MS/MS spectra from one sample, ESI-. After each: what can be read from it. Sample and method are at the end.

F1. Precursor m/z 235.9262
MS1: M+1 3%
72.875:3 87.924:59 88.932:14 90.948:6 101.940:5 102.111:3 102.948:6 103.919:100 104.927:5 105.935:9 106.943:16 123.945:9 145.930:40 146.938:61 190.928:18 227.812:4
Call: Likely inorganic or metal-containing ion. Observed at 9.1 min. CE 30.

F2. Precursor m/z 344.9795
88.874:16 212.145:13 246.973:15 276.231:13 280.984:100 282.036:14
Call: Likely inorganic or metal-containing ion. Observed at 9.1 min. CE 30.

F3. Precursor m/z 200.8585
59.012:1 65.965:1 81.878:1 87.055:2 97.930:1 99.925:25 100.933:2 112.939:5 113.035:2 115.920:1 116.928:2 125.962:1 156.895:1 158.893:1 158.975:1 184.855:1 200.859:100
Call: Likely inorganic or metal-containing ion. Observed at 9.1 min. CE 30.

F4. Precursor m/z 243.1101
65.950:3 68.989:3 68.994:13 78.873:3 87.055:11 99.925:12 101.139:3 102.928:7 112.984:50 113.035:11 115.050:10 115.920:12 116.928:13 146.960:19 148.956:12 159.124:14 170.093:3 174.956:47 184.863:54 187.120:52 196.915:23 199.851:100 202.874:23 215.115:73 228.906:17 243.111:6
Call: Losses from the precursor: CO to 215.115. No confident formula. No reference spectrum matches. The spectrum may be mixed. Observed at 9.1 min. CE 30.

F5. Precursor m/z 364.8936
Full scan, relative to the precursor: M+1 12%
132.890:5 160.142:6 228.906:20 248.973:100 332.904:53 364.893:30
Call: Likely inorganic or metal-containing ion. Observed at 9.1 min. CE 30.

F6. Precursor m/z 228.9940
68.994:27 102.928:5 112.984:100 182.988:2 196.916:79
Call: Ion formula C4H3F6O4-; adduct and structure open. The spectrum may be mixed. Observed at 9.1 min. CE 30.

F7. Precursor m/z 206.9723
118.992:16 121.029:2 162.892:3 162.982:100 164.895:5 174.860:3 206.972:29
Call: Likely inorganic or metal-containing ion. Observed at 9.1 min. CE 30.

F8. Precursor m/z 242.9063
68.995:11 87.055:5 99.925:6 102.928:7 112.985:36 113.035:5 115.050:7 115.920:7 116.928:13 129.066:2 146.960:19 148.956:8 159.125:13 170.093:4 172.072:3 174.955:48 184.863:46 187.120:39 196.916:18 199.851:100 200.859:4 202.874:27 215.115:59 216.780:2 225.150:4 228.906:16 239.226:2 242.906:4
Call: Likely inorganic or metal-containing ion. The spectrum may be mixed. Observed at 9.2 min. CE 30.

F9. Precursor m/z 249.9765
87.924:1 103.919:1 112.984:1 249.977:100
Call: Likely inorganic or metal-containing ion. Observed at 9.1 min. CE 30.

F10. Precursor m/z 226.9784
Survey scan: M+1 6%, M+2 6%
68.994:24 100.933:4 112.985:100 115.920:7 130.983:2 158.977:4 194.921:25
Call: Likely inorganic or metal-containing ion. A better scan would help confirm this. Observed at 9.1 min. CE 30.

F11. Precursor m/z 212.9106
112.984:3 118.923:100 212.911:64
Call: Likely inorganic or metal-containing ion. Observed at 9.1 min. CE 30.

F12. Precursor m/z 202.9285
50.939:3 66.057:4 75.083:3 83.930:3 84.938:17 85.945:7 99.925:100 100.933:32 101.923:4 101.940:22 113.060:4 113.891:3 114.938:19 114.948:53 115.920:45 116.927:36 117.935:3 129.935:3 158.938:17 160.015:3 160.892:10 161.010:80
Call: Likely inorganic or metal-containing ion. Observed at 9.1 min. CE 30.

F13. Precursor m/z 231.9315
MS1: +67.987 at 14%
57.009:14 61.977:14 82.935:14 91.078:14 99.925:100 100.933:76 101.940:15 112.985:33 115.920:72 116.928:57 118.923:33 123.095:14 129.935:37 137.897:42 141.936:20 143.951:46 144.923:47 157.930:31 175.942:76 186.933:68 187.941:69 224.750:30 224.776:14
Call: Likely inorganic or metal-containing ion. Observed at 9.1 min. CE 30.

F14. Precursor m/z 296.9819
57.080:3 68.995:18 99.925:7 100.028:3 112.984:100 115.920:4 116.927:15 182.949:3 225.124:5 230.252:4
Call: Likely inorganic or metal-containing ion. Observed at 9.1 min. CE 30.

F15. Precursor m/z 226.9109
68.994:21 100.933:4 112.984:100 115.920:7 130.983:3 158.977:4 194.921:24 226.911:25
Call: Likely inorganic or metal-containing ion. The spectrum may be mixed. Observed at 9.1 min. CE 30.

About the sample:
Mass spectrometer: Thermo Q Exactive HF-X Orbitrap
Preparation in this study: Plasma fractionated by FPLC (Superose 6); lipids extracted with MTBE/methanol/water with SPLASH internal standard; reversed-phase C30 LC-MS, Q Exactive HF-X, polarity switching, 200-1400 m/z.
Sample metadata: method: reversed phase C30, polarity switching; run type: pooled QC; material: Blood (plasma); sec fraction: QC Pool; chromatography: Reversed phase; Thermo Accucore C30 (150 x 2.1 mm, 2.6 µm)
Title: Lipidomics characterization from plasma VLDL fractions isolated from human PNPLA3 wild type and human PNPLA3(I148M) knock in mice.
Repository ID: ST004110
